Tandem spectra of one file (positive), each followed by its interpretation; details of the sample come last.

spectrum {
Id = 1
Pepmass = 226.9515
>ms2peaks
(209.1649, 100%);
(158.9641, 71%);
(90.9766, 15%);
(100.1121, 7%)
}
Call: Likely inorganic or metal-containing ion. It comes off at 4784 s.

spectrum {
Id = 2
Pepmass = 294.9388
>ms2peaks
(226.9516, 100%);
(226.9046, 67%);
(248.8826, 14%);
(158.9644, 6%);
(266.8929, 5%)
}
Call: Likely inorganic or metal-containing ion. It comes off at 4718 s.

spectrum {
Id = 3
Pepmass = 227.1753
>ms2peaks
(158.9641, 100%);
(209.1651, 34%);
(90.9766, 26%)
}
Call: Tentative composition C12H23N2O2+. This spectrum alone may not be enough to confirm it. Some main peaks are unassigned, so the spectrum may be mixed. It comes off at 4754 s.

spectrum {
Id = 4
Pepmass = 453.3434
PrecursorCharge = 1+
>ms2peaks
(435.3344, 100%) "C24H43N4O3+ loss of H2O";
(453.3450, 32%) "precursor";
(209.1657, 12%) "C12H21N2O+";
(336.2293, 12%) "C18H30N3O3+";
(226.1922, 6%) "C12H24N3O+";
(417.3241, 3%);
(210.1496, 3%)
}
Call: Tentatively O=C1CCCCC(=O)NCCCCCCNC(=O)CCCCC(=O)NCCCCCCN1 (C24H44N4O4, [M+H]+). It comes off at 4798 s.
Candidates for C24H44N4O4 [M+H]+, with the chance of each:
  O=C1CCCCC(=O)NCCCCCCNC(=O)CCCCC(=O)NCCCCCCN1: 0.64
  O=C1CCCCCNC(=O)CCCCCNC(=O)CCCCCNC(=O)CCCCCN1: 0.08
  none of these: 0.28

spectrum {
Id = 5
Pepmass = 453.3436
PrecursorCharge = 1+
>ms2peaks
(435.3357, 100%) "C24H43N4O3+ loss of H2O";
(453.3463, 34%) "precursor";
(336.2302, 12%);
(209.1662, 12%) "C12H21N2O+";
(226.1928, 6%);
(210.1503, 3%)
}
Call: Tentatively O=C1CCCCC(=O)NCCCCCCNC(=O)CCCCC(=O)NCCCCCCN1 (C24H44N4O4, [M+H]+). Class: Lactams. It comes off at 4736 s.
Candidates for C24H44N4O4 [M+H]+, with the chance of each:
  O=C1CCCCC(=O)NCCCCCCNC(=O)CCCCC(=O)NCCCCCCN1: 0.64
  O=C1CCCCCNC(=O)CCCCCNC(=O)CCCCCNC(=O)CCCCCN1: 0.08
  none of these: 0.28

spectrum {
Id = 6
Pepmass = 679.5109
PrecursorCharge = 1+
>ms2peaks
(661.5021, 100%) "C36H65N6O5+ loss of H2O";
(679.5122, 71%) "precursor";
(435.3339, 19%) "C24H43N4O3+";
(336.2287, 8%) "C18H30N3O3+";
(452.3604, 7%) "C24H46N5O3+";
(643.4917, 6%) "C36H63N6O4+ loss of 2 H2O";
(562.3972, 5%) "C30H52N5O5+";
(436.3178, 4%);
(209.1653, 4%);
(453.3443, 4%);
(326.2807, 3%)
}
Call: Tentatively O=C1CCCCC(=O)NCCCCCCNC(=O)CCCCC(=O)NCCCCCCNC(=O)CCCCC(=O)NCCCCCCN1 (C36H66N6O6, [M+H]+). It comes off at 4727 s.
Candidates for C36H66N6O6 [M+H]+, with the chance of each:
  O=C1CCCCC(=O)NCCCCCCNC(=O)CCCCC(=O)NCCCCCCNC(=O)CCCCC(=O)NCCCCCCN1: 0.64
  none of these: 0.36

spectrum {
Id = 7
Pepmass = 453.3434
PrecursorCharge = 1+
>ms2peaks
(435.3353, 100%) "C24H43N4O3+ loss of H2O";
(453.3459, 30%) "precursor";
(336.2299, 12%);
(209.1661, 12%) "C12H21N2O+";
(226.1926, 5%);
(210.1500, 3%);
(417.3249, 3%)
}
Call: Tentatively O=C1CCCCC(=O)NCCCCCCNC(=O)CCCCC(=O)NCCCCCCN1 (C24H44N4O4, [M+H]+). Class: Lactams. It comes off at 4768 s.
Candidates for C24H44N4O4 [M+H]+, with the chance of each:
  O=C1CCCCC(=O)NCCCCCCNC(=O)CCCCC(=O)NCCCCCCN1: 0.64
  O=C1CCCCCNC(=O)CCCCCNC(=O)CCCCCNC(=O)CCCCCN1: 0.08
  none of these: 0.28

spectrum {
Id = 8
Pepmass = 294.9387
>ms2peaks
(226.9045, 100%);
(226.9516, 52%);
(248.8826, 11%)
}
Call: Likely inorganic or metal-containing ion. It comes off at 4750 s.

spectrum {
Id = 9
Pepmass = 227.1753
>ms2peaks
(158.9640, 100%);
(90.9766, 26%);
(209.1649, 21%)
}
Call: Tentative composition C12H23N2O2+. This spectrum alone may not be enough to confirm it. Some main peaks are unassigned, so the spectrum may be mixed. It comes off at 4724 s.

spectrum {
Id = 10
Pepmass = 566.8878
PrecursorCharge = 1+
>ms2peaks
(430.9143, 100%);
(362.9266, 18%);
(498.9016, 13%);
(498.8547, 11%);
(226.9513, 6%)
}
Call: Likely inorganic or metal-containing ion. It comes off at 4714 s.

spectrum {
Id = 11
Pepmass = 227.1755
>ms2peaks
(209.1648, 100%) "C12H21N2O+ loss of H2O";
(158.9640, 63%);
(90.9766, 14%);
(100.1120, 7%) "C6H14N+"
}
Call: Ion C12H23N2O2+, likely [M+H]+ of C12H22N2O2; structure open. It comes off at 4785 s.

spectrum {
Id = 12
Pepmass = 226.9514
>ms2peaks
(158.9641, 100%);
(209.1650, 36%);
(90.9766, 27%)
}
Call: Likely inorganic or metal-containing ion. It comes off at 4752 s.

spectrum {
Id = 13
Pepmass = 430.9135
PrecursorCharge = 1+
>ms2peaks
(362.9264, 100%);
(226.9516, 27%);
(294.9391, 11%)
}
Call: Likely inorganic or metal-containing ion. It comes off at 4742 s.

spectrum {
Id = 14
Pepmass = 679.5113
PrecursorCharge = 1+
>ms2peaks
(661.5034, 100%) "C36H65N6O5+ loss of H2O";
(679.5134, 69%) "precursor";
(435.3347, 18%) "C24H43N4O3+";
(452.3613, 8%) "C24H46N5O3+";
(336.2293, 8%) "C18H30N3O3+";
(643.4929, 6%) "C36H63N6O4+ loss of 2 H2O";
(562.3982, 6%) "C30H52N5O5+";
(436.3187, 4%) "C24H42N3O4+";
(326.2814, 4%) "C18H36N3O2+";
(209.1657, 4%);
(453.3452, 4%)
}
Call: Tentatively O=C1CCCCC(=O)NCCCCCCNC(=O)CCCCC(=O)NCCCCCCNC(=O)CCCCC(=O)NCCCCCCN1 (C36H66N6O6, [M+H]+). It comes off at 4789 s.
Candidates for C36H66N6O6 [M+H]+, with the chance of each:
  O=C1CCCCC(=O)NCCCCCCNC(=O)CCCCC(=O)NCCCCCCNC(=O)CCCCC(=O)NCCCCCCN1: 0.64
  none of these: 0.36

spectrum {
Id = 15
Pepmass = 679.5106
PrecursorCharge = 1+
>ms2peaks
(661.5050, 100%) "C36H65N6O5+ loss of H2O";
(679.5151, 72%) "precursor";
(435.3358, 18%) "C24H43N4O3+";
(336.2301, 7%);
(452.3623, 7%) "C24H46N5O3+";
(562.3995, 5%);
(643.4944, 5%) "C36H63N6O4+ loss of 2 H2O";
(436.3197, 4%);
(453.3465, 4%);
(209.1662, 3%);
(326.2822, 3%)
}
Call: Tentatively O=C1CCCCC(=O)NCCCCCCNC(=O)CCCCC(=O)NCCCCCCNC(=O)CCCCC(=O)NCCCCCCN1 (C36H66N6O6, [M+H]+). It comes off at 4757 s.
Candidates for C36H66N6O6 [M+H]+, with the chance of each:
  O=C1CCCCC(=O)NCCCCCCNC(=O)CCCCC(=O)NCCCCCCNC(=O)CCCCC(=O)NCCCCCCN1: 0.64
  none of these: 0.36

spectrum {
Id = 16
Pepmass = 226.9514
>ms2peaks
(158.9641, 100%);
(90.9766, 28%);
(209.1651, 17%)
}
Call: Likely inorganic or metal-containing ion. It comes off at 4722 s.

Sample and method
Source given for the study: environmental samples
Acquired on: LTQ Orbitrap Velos Pro
Treatment: DBNPA biocide
Health: hydraulic fracturing unimpacted
Microcosm type: abiotic
Material: stream water
Time: day 21
Setting: East Elk stream
Dataset: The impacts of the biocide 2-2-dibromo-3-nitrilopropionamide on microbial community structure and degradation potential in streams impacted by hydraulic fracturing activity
